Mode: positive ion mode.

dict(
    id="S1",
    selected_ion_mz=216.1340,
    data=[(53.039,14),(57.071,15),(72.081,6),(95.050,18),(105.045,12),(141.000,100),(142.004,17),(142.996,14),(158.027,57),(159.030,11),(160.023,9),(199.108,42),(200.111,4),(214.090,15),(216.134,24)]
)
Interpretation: Fragment formulas: 199.108 C9H15N2O3+, 105.045 C6H5N2+, 95.050 C6H7O+, 72.081 C4H10N+, 57.071 C4H9+, 53.039 C4H5+. The ion is C9H18N3O3+. Some main peaks are unassigned, so the spectrum may be mixed. RT 976 s. CE 30.

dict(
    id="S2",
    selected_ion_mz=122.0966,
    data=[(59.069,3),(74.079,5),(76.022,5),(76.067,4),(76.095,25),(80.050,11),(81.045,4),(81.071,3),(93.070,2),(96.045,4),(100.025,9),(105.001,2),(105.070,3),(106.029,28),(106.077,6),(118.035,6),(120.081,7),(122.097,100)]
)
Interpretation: Ion formula probably C8H12N+. Another ion of the same compound would help confirm this. RT 976 s. CE 30.

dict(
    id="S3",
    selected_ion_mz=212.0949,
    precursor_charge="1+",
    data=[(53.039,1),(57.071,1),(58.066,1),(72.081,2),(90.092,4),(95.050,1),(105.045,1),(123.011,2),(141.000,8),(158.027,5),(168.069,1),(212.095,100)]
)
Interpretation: Fragment formulas: 123.011 C3H7O3S+, 90.092 C4H12NO+. Ion formula probably C7H18NO4S+. RT 977 s. CE 30.

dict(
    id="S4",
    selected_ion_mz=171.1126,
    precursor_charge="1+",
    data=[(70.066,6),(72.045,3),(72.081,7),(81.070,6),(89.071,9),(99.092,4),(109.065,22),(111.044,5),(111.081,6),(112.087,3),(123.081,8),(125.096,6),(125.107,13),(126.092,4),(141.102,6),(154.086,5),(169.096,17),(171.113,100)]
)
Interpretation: Assigned ions: 125.107 C7H13N2+, 111.081 C7H11O+, 109.065 C7H9O+, 89.071 C3H9N2O+, 72.081 C4H10N+, 70.066 C4H8N+. Ion C8H15N2O2+, likely [M+H]+ of C8H14N2O2; structure open. Confidence 0.84. RT 977 s. CE 30.
Chance of each structure for C8H14N2O2 [M+H]+: 0.16 2-methyl-5-propan-2-yl-2,5-dihydropyrazine-3,6-diol, CC1N=C(O)C(C(C)C)N=C1O | 0.03 1,5-diazecane-2,6-dione, O=C1CCCCNC(=O)CCN1 | 0.81 not listed

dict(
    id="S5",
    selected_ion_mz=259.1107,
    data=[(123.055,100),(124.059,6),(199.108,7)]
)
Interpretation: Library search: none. No formula scored well. The spectrum may be mixed. RT 978 s. CE 30.

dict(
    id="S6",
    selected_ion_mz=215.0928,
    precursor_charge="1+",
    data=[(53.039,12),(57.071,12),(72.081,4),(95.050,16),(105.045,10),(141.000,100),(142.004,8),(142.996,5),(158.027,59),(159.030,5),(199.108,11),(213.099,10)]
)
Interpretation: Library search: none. No formula scored well. Mass differences fit C6H10O5 to 53.039. By mass alone: 105.045 C6H5N2+, 95.050 C6H7O+, 57.071 C4H9+, 53.039 C4H5+. RT 978 s. CE 30.

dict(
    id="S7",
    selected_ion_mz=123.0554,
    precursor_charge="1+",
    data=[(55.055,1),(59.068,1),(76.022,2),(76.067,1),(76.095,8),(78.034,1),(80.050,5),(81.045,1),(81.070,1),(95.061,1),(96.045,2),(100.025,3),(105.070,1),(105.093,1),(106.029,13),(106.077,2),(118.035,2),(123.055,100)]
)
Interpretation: Peaks explained: 106.029 C6H4NO+, 80.050 C5H6N+. Likely Nicotinamide, NC(=O)c1cccnc1 (C6H6N2O, [M+H]+). Confidence 0.70. RT 980 s. CE 30.
Chance of each structure for C6H6N2O [M+H]+: 0.70 Nicotinamide, NC(=O)c1cccnc1 | 0.09 4H-pyridine-4-carboxamide, NC(=O)C1C=C=NC=C1 | 0.06 2-amino-4-iminocyclohexa-2,5-dien-1-one, N=C1C=CC(=O)C(N)=C1 | 0.04 3-amino-4-iminocyclohexa-2,5-dien-1-one, N=C1C=CC(=O)C=C1N | 0.11 not listed

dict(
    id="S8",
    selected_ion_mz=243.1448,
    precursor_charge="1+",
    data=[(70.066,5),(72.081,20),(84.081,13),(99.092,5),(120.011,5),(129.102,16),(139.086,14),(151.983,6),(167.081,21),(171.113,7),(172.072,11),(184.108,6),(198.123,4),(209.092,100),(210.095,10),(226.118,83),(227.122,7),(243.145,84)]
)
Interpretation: The ion is C10H19N4O3+. Likely class: Carboxylic acids and derivatives. A better scan would help confirm this. Confidence 0.97. RT 980 s. CE 30.
Chance of each structure for C10H18N4O3 [M+H]+: 0.26 2-amino-N-(2-oxoazepan-3-yl)butanediamide, NC(=O)CC(N)C(=O)NC1CCCCNC1=O | 0.74 not listed

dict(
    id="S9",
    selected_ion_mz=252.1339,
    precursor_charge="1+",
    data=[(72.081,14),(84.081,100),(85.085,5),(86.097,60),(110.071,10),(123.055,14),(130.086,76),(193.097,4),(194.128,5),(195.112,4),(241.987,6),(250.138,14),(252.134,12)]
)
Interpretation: Ion formula probably C12H18N3O3+. The call may need more than this one scan. Confidence 0.54. RT 980 s. CE 30.

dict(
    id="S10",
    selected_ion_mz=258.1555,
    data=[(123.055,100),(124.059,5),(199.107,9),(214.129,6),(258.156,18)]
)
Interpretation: Fragment formulas: 214.129 C8H16N5O2+, 199.107 C9H15N2O3+, 123.055 C6H7N2O+. Ion formula probably C10H20N5O3+. Confidence 0.66. RT 981 s. CE 30.

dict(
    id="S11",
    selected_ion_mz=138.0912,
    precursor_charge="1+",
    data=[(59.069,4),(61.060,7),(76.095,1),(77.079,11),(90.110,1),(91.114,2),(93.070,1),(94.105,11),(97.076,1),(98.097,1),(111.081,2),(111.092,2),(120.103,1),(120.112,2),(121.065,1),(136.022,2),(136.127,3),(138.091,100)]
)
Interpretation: Assigned ions: 121.065 C8H9O+, 111.081 C7H11O+. Ion formula probably C8H12NO+. RT 981 s. CE 30.

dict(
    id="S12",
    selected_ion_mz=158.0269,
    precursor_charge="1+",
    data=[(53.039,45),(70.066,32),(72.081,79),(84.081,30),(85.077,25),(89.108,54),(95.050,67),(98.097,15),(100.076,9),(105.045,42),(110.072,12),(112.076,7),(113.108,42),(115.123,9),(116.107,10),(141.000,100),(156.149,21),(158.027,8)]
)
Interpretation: Peaks explained: 141.000 C6H5O2S+, 95.050 C6H7O+, 70.066 C4H8N+, 53.039 C4H5+. [M+H]+ of C6H7NO2S; best candidate, uncertain: Benzenesulfonamide, NS(=O)(=O)c1ccccc1. Some main peaks are unassigned, so the spectrum may be mixed. RT 981 s. CE 30.

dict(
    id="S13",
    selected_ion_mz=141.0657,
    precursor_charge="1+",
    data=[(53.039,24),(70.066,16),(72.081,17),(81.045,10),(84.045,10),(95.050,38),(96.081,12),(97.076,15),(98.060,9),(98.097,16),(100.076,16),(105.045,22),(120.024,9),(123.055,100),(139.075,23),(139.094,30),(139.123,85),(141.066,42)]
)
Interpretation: Assigned ions: 123.055 C6H7N2O+, 53.039 C4H5+. Ion C6H9N2O2+, likely [M+H]+ of C6H8N2O2; structure open. The spectrum may be mixed. RT 981 s. CE 30.

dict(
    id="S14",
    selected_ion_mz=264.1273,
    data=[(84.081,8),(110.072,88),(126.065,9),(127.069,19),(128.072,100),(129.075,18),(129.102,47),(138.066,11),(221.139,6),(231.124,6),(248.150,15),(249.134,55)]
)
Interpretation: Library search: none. No formula scored well. By mass alone: 110.072 C5H8N3+, 84.081 C5H10N+. RT 982 s. CE 30.

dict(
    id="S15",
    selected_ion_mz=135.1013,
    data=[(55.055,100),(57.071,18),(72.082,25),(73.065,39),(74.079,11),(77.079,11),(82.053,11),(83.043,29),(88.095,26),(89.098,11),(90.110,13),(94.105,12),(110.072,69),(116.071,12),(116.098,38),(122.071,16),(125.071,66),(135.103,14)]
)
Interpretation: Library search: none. No formula scored well. By mass alone: 73.065 C4H9O+, 72.082 C4H10N+, 57.071 C4H9+. RT 982 s. CE 30.

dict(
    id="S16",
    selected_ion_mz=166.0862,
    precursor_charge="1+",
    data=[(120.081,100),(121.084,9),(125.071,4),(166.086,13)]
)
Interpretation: Likely Phenylalanine, NC(Cc1ccccc1)C(=O)O (C9H11NO2, [M+H]+). Likely class: Carboxylic acids and derivatives. Confidence 0.90. RT 983 s. CE 30.
Chance of each structure for C9H11NO2 [M+H]+: 0.90 Phenylalanine, NC(Cc1ccccc1)C(=O)O | 0.10 not listed

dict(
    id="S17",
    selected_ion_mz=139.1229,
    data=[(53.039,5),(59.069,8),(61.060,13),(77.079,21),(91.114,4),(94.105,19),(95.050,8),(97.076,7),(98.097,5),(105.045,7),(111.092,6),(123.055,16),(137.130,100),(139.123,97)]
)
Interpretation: Ion formula probably C8H15N2+. A better scan would help confirm this. RT 983 s. CE 30.

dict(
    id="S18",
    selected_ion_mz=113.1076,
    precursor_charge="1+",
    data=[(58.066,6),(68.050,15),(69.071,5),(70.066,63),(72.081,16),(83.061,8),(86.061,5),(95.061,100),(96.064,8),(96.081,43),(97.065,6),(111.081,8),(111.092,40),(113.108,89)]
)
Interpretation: Peaks explained: 96.081 C6H10N+, 72.081 C4H10N+, 70.066 C4H8N+, 68.050 C4H6N+. Ion C6H13N2+, likely [M+H]+ of C6H12N2; structure open. RT 984 s. CE 30.

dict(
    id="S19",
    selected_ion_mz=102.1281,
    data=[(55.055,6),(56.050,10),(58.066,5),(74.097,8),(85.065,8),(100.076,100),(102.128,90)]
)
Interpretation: Fragments: 74.097 C4H12N+, 55.055 C4H7+. Ion formula probably C6H16N+. RT 985 s. CE 30.

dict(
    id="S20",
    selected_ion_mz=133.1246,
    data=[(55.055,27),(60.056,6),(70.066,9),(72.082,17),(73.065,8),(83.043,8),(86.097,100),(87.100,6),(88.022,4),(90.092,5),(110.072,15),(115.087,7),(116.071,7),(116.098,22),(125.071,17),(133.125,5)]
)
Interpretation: Ion formula probably C6H15N2O+. What was isolated is the M+2 isotope of that ion. Confidence 0.82. The spectrum may be mixed. RT 985 s. CE 30.

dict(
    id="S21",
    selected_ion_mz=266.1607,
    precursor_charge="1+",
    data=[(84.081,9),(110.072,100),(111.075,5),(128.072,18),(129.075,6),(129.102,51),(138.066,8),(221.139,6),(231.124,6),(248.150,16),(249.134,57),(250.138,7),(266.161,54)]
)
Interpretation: Main product ions: 249.134 C12H17N4O2+, 110.072 C5H8N3+. Ion C12H20N5O2+, likely [M+H]+ of C12H19N5O2; structure open. Likely class: Carboxylic acids and derivatives. Confidence 0.76. RT 985 s. CE 30.
Chance of each structure for C12H19N5O2 [M+H]+: 0.15 NCCCCC1NC(=O)C(Cc2cnc[nH]2)NC1=O (in silico) | 0.85 not listed

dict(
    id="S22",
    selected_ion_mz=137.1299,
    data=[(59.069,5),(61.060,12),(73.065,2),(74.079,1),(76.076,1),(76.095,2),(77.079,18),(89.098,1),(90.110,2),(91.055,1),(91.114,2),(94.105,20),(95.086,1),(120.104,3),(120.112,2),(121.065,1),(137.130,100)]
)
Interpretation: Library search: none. No formula scored well. Mass differences fit NH3 to 120.104. By mass alone: 76.076 C3H10NO+. RT 986 s. CE 30.

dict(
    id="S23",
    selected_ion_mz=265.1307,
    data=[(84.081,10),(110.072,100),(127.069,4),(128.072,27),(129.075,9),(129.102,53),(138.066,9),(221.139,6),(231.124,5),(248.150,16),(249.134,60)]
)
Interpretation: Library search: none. Ranked ion formulas (unconfirmed): C12H17N4O3+, score 0.20. By mass alone: 138.066 C6H8N3O+, 84.081 C5H10N+. RT 986 s. CE 30.

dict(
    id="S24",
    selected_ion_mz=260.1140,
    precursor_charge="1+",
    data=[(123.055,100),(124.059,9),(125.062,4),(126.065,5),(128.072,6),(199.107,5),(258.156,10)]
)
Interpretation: Ion C12H14N5O2+, likely [M+H]+ of C12H13N5O2; structure open. A better scan would help confirm this. Confidence 0.75. RT 987 s. CE 30.

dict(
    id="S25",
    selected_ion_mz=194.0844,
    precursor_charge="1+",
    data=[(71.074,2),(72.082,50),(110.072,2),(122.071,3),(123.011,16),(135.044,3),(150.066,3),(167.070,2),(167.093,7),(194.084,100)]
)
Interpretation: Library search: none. No formula scored well. By mass alone: 72.082 C4H10N+. RT 987 s. CE 30.

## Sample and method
Sample origin: Mus musculus gut microbiota
MS platform: Thermo Q Exactive Orbitrap
Sample: material: culture medium of fecal microbiota; treatment: 13C-inulin; time: 24 h; dose: 4 g/L; method: HILIC positive mode; matrix: Media
Dataset: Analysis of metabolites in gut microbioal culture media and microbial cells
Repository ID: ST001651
